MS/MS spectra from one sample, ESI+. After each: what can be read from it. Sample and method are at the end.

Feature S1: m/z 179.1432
(179.1431, 100.0%) <precursor>
(161.1325, 86.3%) <C12H17+>
(105.0700, 60.5%) <C8H9+>
(81.0699, 52.6%) <C6H9+>
(119.0856, 44.6%) <C9H11+>
(161.0597, 40.7%)
(137.0823, 39.7%)
(85.0648, 36.8%) <C5H9O+>
(95.0856, 36.2%) <C7H11+>
(133.0649, 26.8%)
(133.1013, 25.0%) <C10H13+>
(121.1012, 23.6%)
(109.1012, 18.1%) <C8H13+>
(67.0544, 17.1%) <C5H7+>
-> C12H19O+; most likely C12H18O as [M+H]+. No structure assigned. Estimated probability 0.81. RT 0.1 min.

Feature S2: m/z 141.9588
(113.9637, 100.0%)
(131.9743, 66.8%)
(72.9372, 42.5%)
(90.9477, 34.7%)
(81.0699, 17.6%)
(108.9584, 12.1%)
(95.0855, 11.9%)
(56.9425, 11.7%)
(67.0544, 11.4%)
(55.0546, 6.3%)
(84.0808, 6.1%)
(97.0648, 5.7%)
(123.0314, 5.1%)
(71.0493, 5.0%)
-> Reads as inorganic or metal-containing ion. Estimated probability 0.80. RT 0.1 min.

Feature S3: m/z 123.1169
(82.0526, 100.0%)
(81.0700, 97.9%) <C6H9+>
(67.0544, 36.7%) <C5H7+>
(123.1168, 36.2%) <precursor>
(95.0492, 27.4%)
(79.0543, 20.2%) <C6H7+>
(95.0856, 14.2%) <C7H11+>
(55.0546, 5.0%) <C4H7+>
(82.0732, 3.9%)
(96.0444, 3.9%)
(83.0559, 3.3%)
(80.0496, 2.7%)
(57.0702, 2.7%)
(93.0700, 2.5%)
-> Composition C9H15+; not identified further. Estimated probability 0.98. RT 0.1 min.

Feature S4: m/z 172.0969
(172.0968, 100.0%) <precursor>
(89.0710, 42.4%)
(69.0700, 32.6%) <C5H9+>
(83.0856, 29.9%) <C6H11+>
(57.0702, 29.6%) <C4H9+>
(55.0546, 29.3%) <C4H7+>
(102.0187, 25.7%) <C3H4NO3+>
(72.0445, 25.4%) <C3H6NO+>
(81.0700, 23.4%) <C6H9+>
(97.1013, 21.6%) <C7H13+>
(109.1013, 19.7%)
(67.0544, 14.6%) <C5H7+>
(95.0856, 13.3%) <C7H11+>
(107.0856, 11.8%)
-> C8H14NO3+; most likely C8H13NO3 as [M+H]+. No structure assigned. Estimated probability 0.83. RT 0.1 min.

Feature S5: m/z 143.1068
(116.9720, 100.0%)
(143.1068, 57.1%) <precursor>
(55.0546, 52.8%) <C4H7+>
(73.0285, 49.1%) <C3H5O2+>
(69.0700, 47.0%) <C5H9+>
(83.0855, 46.5%) <C6H11+>
(97.1013, 36.5%) <C7H13+>
(83.0492, 33.4%) <C5H7O+>
(125.0962, 30.7%) <C8H13O+>
(97.0649, 30.3%) <C6H9O+>
(117.9798, 29.3%)
(85.0284, 27.4%) <C4H5O2+>
(81.0700, 23.2%) <C6H9+>
(71.0492, 22.8%) <C4H7O+>
-> C8H15O2+; most likely C8H14O2 as [M+H]+. No structure assigned. Estimated probability 0.79. RT 0.1 min.

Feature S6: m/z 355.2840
(95.0856, 100.0%) <C7H11+>
(81.0700, 94.7%) <C6H9+>
(263.2369, 69.5%) <C18H31O+>
(245.2264, 68.4%) <C18H29+>
(109.1013, 68.2%) <C8H13+>
(337.2737, 49.4%) <C21H37O3+>
(67.0545, 45.8%) <C5H7+>
(69.0700, 44.7%) <C5H9+>
(83.0856, 41.7%) <C6H11+>
(123.1169, 38.8%) <C9H15+>
(91.0579, 38.7%)
(97.1011, 38.7%) <C7H13+>
(121.1013, 37.5%)
(57.0702, 33.8%) <C4H9+>
-> C21H39O4+; most likely C21H38O4 as [M+H]+. No structure assigned. Estimated probability 0.97. RT 0.1 min.

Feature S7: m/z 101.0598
(55.0546, 100.0%) <C4H7+>
(83.0492, 81.2%) <C5H7O+>
(101.0599, 29.2%) <precursor>
(59.0495, 25.4%) <C3H7O+>
(59.0607, 17.2%)
(57.0702, 13.1%) <C4H9+>
(56.0498, 12.2%)
(85.0285, 5.7%) <C4H5O2+>
(89.0020, 5.7%)
(60.0447, 4.6%)
(55.0183, 4.3%) <C3H3O+>
(84.0809, 4.1%)
(74.0601, 3.7%)
(72.0445, 3.5%)
-> Likely 5-valerolactone, O=C1CCCCO1 or a close isomer (C5H8O2, [M+H]+). Likely class: Lactones. Estimated probability 0.74. RT 0.1 min.
Candidates for C5H8O2 [M+H]+, with the chance of each: 25% 5-valerolactone, O=C1CCCCO1 | 4% Gamma-Valerolactone, CC1CCC(=O)O1 | 71% something else

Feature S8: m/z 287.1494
(113.0598, 100.0%) <C6H9O2+>
(269.0808, 19.0%)
(57.0702, 12.7%) <C4H9+>
(174.9617, 12.5%)
(71.0857, 10.4%) <C5H11+>
(69.0337, 7.2%) <C4H5O+>
(81.0700, 6.3%) <C6H9+>
(95.0857, 5.9%) <C7H11+>
(85.1013, 5.4%) <C6H13+>
(69.0700, 5.3%) <C5H9+>
(139.0058, 4.9%)
(83.0855, 4.4%) <C6H11+>
(109.1013, 4.3%) <C8H13+>
(114.0633, 3.9%)
-> Tentatively C=C(C)C(=O)OCCOCCOCCOC(=O)C(=C)C (C14H22O6, [M+H]+). Estimated probability 0.55. RT 0.2 min.
Candidates for C14H22O6 [M+H]+, with the chance of each: 55% C=C(C)C(=O)OCCOCCOCCOC(=O)C(=C)C | 45% something else

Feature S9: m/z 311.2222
(293.2090, 100.0%)
(81.0700, 88.8%) <C6H9+>
(67.0544, 66.2%) <C5H7+>
(292.2273, 65.9%)
(69.0700, 59.5%) <C5H9+>
(95.0856, 59.3%) <C7H11+>
(57.0702, 56.1%) <C4H9+>
(83.0856, 54.6%) <C6H11+>
(97.1012, 52.8%) <C7H13+>
(71.0857, 41.5%) <C5H11+>
(55.0546, 35.8%) <C4H7+>
(121.1014, 35.3%)
(109.1013, 34.4%) <C8H13+>
(93.0700, 33.1%) <C7H9+>
-> Composition C18H31O4+; not identified further. Estimated probability 1.00. RT 0.2 min.

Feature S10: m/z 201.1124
(165.0912, 100.0%) <C10H13O2+>
(145.1013, 75.9%)
(183.1026, 59.5%) <C10H15O3+>
(159.1169, 50.3%)
(158.0814, 49.5%)
(81.0700, 42.7%) <C6H9+>
(57.0702, 40.4%) <C4H9+>
(119.0857, 36.9%) <C9H11+>
(95.0856, 34.2%) <C7H11+>
(201.1125, 33.9%) <precursor>
(137.0963, 33.6%) <C9H13O+>
(93.0699, 33.2%) <C7H9+>
(79.0543, 31.5%) <C6H7+>
(105.0701, 31.3%) <C8H9+>
-> C10H17O4+; most likely C10H16O4 as [M+H]+. No structure assigned. Estimated probability 0.89. RT 0.2 min.

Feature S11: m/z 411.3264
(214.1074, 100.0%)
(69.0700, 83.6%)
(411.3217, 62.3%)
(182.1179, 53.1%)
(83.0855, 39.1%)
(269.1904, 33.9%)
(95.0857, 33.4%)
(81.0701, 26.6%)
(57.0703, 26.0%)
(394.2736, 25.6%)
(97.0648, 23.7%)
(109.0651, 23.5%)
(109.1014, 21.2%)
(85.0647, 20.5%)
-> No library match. No formula scored well. Fragments with one fitting formula: 109.1014 C8H13+, 109.0651 C7H9O+, 97.0648 C6H9O+, 95.0857 C7H11+, 85.0647 C5H9O+, 83.0855 C6H11+, 81.0701 C6H9+, 69.0700 C5H9+, 57.0703 C4H9+. RT 0.2 min.

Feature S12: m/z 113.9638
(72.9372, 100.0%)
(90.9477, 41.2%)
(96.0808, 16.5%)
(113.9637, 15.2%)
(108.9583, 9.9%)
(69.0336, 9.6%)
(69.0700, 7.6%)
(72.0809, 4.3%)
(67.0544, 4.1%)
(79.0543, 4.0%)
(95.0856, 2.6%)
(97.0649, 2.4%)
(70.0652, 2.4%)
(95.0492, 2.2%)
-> Probably not a sample metabolite as such: iron adduct ion, FeC2H4NO+. A better scan would help confirm this. Estimated probability 0.95. RT 0.2 min.

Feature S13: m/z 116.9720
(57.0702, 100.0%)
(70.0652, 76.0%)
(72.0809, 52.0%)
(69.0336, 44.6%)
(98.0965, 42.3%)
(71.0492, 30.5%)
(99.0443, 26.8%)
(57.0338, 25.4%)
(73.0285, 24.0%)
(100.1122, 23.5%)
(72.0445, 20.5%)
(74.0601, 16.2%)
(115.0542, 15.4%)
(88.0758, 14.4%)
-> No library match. No formula scored well. RT 0.2 min.

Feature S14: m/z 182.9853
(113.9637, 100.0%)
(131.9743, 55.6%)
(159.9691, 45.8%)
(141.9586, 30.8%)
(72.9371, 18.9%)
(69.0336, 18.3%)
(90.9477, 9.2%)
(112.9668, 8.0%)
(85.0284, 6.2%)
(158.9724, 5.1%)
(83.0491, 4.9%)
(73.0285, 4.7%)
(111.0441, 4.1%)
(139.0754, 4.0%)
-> Reads as inorganic or metal-containing ion. Estimated probability 0.80. RT 0.2 min.

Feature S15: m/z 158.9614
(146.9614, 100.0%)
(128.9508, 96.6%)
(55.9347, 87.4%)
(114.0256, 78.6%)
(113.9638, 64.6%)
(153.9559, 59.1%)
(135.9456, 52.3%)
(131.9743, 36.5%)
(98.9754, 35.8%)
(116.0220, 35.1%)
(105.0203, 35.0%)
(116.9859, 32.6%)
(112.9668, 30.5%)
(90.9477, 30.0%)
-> Reads as inorganic or metal-containing ion. A better scan would help confirm this. Estimated probability 0.78. RT 0.2 min.

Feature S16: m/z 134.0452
(74.0237, 100.0%) <C2H4NO2+>
(88.0393, 67.6%) <C3H6NO2+>
(69.0336, 43.3%)
(57.0338, 43.0%) <C3H5O+>
(103.0315, 22.9%)
(102.0914, 18.2%)
(88.0263, 17.8%)
(79.0543, 17.0%)
(97.0316, 15.4%)
(73.0285, 15.4%) <C3H5O2+>
(99.0441, 14.2%)
(94.0262, 13.3%)
(107.0492, 13.1%)
(116.0339, 11.0%) <C4H6NO3+>
-> Tentatively Aspartic acid, NC(CC(=O)O)C(=O)O (C4H7NO4, [M+H]+). Estimated probability 0.57. RT 0.2 min.
Candidates for C4H7NO4 [M+H]+, with the chance of each: 57% Aspartic acid, NC(CC(=O)O)C(=O)O | 43% something else

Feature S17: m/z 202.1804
(202.1801, 100.0%) <precursor>
(102.0914, 32.2%) <C5H12NO+>
(62.0603, 11.3%) <C2H8NO+>
(139.0727, 10.0%)
(85.0647, 1.7%) <C5H9O+>
(123.1168, 1.6%) <C9H15+>
(146.1176, 1.5%) <C7H16NO2+>
(140.0778, 1.4%)
(151.0728, 1.1%)
(103.0947, 0.9%)
(86.0964, 0.7%)
(145.0495, 0.7%)
(193.0547, 0.7%)
(156.0360, 0.7%)
-> [M+H]+ of C11H23NO2, probably 4-Hydroxy-1-(2-hydroxyethyl)-2,2,6,6-tetramethylpiperidine, CC1(C)CC(O)CC(C)(C)N1CCO. Likely class: Piperidines. Estimated probability 0.76. RT 0.3 min.
Candidates for C11H23NO2 [M+H]+, with the chance of each: 76% 4-Hydroxy-1-(2-hydroxyethyl)-2,2,6,6-tetramethylpiperidine, CC1(C)CC(O)CC(C)(C)N1CCO | 4% 1-(2-hydroxyethyl)-2,2,5,6-tetramethylpiperidin-4-ol, CC1C(O)CC(C)(C)N(CCO)C1C | 4% 1-(2-hydroxyethyl)-2,2,5,5-tetramethylpiperidin-4-ol, CC1(C)CN(CCO)C(C)(C)CC1O | 16% something else

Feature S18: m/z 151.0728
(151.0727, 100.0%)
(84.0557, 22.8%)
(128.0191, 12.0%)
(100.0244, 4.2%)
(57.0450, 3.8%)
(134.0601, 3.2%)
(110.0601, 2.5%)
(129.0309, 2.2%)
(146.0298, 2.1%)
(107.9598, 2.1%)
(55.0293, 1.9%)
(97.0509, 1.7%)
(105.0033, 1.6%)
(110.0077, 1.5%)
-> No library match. No formula scored well. Fragments with one fitting formula: 110.0601 C6H8NO+, 97.0509 C3H5N4+, 84.0557 C3H6N3+, 57.0450 C2H5N2+. RT 0.3 min.

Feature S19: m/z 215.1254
(151.0727, 100.0%)
(139.0727, 98.5%)
(215.1250, 44.0%) <precursor>
(183.0989, 19.5%) <C6H11N6O+>
(116.1070, 7.2%)
(153.0882, 6.6%)
(172.0968, 6.5%)
(76.0757, 4.1%) <C3H10NO+>
(171.0988, 4.1%)
(152.0775, 2.7%)
(92.0495, 2.2%)
(116.0706, 2.1%)
(140.0776, 1.9%)
(97.0509, 1.9%)
-> Tentatively 2-N,4-N-bis(methoxymethyl)-1,3,5-triazine-2,4,6-triamine, COCNc1nc(N)nc(NCOC)n1 (C7H14N6O2, [M+H]+). Likely class: Triazines. Estimated probability 0.67. RT 0.3 min.
Candidates for C7H14N6O2 [M+H]+, with the chance of each: 67% 2-N,4-N-bis(methoxymethyl)-1,3,5-triazine-2,4,6-triamine, COCNc1nc(N)nc(NCOC)n1 | 10% 2-N,2-N-bis(methoxymethyl)-1,3,5-triazine-2,4,6-triamine, COCN(COC)c1nc(N)nc(N)n1 | 23% something else

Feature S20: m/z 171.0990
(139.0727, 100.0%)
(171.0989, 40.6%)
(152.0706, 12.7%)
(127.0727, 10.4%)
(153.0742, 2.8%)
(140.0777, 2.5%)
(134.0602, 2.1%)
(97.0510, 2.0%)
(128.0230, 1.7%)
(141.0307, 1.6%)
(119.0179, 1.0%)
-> [M+H]+ of C5H10N6O, probably 2-N-(methoxymethyl)-1,3,5-triazine-2,4,6-triamine, COCNc1nc(N)nc(N)n1. Likely class: Triazines. Estimated probability 0.73. RT 0.3 min.
Candidates for C5H10N6O [M+H]+, with the chance of each: 73% 2-N-(methoxymethyl)-1,3,5-triazine-2,4,6-triamine, COCNc1nc(N)nc(N)n1 | 27% something else

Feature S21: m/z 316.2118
(316.2115, 100.0%) <precursor>
(216.1230, 67.9%) <C10H18NO4+>
(176.0918, 19.0%) <C7H14NO4+>
(102.0914, 13.9%) <C5H12NO+>
(159.0652, 13.7%) <C7H11O4+>
(123.1168, 7.4%) <C9H15+>
(85.0648, 4.3%) <C5H9O+>
(217.1265, 4.1%)
(116.1070, 3.9%) <C6H14NO+>
(115.0389, 3.2%) <C5H7O3+>
(84.0808, 3.2%) <C5H10N+>
(81.0699, 2.5%)
(118.0862, 2.3%)
(99.0440, 2.1%)
-> Tentatively COC(=O)CCC(=O)OCCN1C(C)(C)CC(O)CC1(C)C (C16H29NO5, [M+H]+). Estimated probability 0.65. RT 0.3 min.
Candidates for C16H29NO5 [M+H]+, with the chance of each: 65% COC(=O)CCC(=O)OCCN1C(C)(C)CC(O)CC1(C)C | 6% C=C(CC(=O)OC)OOCCN1C(C)(C)CC(O)CC1(C)C | 3% COC(=O)CCC(=O)OCCN1C(C)(C)CCC(O)C1(C)C | 26% something else

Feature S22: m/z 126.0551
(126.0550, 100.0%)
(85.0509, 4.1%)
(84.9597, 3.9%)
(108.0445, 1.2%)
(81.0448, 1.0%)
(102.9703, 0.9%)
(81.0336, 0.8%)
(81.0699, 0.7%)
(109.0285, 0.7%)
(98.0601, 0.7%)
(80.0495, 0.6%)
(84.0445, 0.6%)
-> C6H8NO2+; most likely C6H7NO2 as [M+H]+. No structure assigned. RT 0.3 min.

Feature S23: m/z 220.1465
(220.1464, 100.0%) <precursor>
(120.0575, 61.1%) <C5H11ClN+>
(80.0262, 19.4%) <C2H7ClN+>
(104.1070, 8.9%) <C5H14NO+>
(123.1168, 5.8%) <C9H15+>
(164.0837, 4.2%) <C7H15ClNO+>
(85.0648, 4.1%) <C5H9O+>
(57.0702, 1.6%)
(121.0609, 1.5%)
(157.0347, 1.4%)
(81.0699, 1.3%)
(193.0556, 1.1%)
(83.0856, 0.9%)
(86.0963, 0.9%)
-> C11H23ClNO+; most likely C11H22ClNO as [M+H]+. No structure assigned. Estimated probability 0.75. RT 0.3 min.
Candidates for C11H22ClNO [M+H]+, with the chance of each: 16% CC1(C)CC(O)CC(C)(C)N1CCCl (in silico) | 84% something else

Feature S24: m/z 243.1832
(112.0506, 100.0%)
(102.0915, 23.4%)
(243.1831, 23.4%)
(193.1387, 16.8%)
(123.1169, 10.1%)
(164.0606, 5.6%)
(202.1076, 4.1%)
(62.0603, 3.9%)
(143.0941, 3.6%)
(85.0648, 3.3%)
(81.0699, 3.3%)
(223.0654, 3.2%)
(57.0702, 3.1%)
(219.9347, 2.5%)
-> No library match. No formula scored well. Fragments with one fitting formula: 123.1169 C9H15+, 112.0506 C4H6N3O+, 102.0915 C5H12NO+. RT 0.3 min.

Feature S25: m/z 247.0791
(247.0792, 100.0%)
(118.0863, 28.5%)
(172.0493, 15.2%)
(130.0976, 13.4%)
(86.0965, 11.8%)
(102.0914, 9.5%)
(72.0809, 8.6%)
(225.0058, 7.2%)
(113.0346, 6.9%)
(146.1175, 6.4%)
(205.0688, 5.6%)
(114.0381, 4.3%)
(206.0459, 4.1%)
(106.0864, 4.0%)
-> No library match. No formula scored well. Mass differences fit C2H2O to 205.0688. Fragments with one fitting formula: 113.0346 C4H5N2O2+, 72.0809 C4H10N+. RT 0.3 min.

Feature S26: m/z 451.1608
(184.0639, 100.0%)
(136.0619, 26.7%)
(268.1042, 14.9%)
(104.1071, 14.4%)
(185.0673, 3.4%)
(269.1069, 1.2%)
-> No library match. No formula scored well. Fragments with one fitting formula: 136.0619 C5H6N5+, 104.1071 C5H14NO+. RT 0.3 min.

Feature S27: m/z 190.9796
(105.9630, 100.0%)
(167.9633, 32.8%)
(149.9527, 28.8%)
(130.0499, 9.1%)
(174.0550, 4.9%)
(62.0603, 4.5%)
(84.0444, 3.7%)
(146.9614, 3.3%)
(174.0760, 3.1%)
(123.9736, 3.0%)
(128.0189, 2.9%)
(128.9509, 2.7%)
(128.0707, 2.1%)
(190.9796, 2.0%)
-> Reads as inorganic or metal-containing ion. Estimated probability 0.80. RT 0.3 min.

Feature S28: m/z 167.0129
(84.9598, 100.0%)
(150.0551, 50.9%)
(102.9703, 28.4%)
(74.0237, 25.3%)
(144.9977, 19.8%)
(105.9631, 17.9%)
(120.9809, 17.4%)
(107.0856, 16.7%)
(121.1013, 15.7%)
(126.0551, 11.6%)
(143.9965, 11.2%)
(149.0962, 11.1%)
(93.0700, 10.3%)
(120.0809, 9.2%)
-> Reads as inorganic or metal-containing ion. A better scan would help confirm this. Estimated probability 0.78. RT 0.3 min.

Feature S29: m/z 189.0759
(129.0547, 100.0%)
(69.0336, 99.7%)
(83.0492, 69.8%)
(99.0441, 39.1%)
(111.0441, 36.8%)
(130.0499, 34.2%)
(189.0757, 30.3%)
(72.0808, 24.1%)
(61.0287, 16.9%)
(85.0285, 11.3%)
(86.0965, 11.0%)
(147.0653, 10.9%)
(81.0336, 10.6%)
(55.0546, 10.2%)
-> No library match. No formula scored well. Mass differences fit C2H2O to 147.0653, C2H4O2 to 129.0547. Fragments with one fitting formula: 147.0653 C6H11O4+, 130.0499 C5H8NO3+, 129.0547 C6H9O3+, 111.0441 C6H7O2+, 99.0441 C5H7O2+, 85.0285 C4H5O2+, 83.0492 C5H7O+, 81.0336 C5H5O+, 69.0336 C4H5O+, 61.0287 C2H5O2+, 55.0546 C4H7+. RT 0.3 min.

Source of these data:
Sample origin: Alternaria
Mass spectrometer: Q Exactive
Method: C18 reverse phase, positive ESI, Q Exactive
Extract: ethyl acetate
Material: fungal culture extract
Time: 3 weeks
Dataset: Chemical and Genetic Fungal Diversity
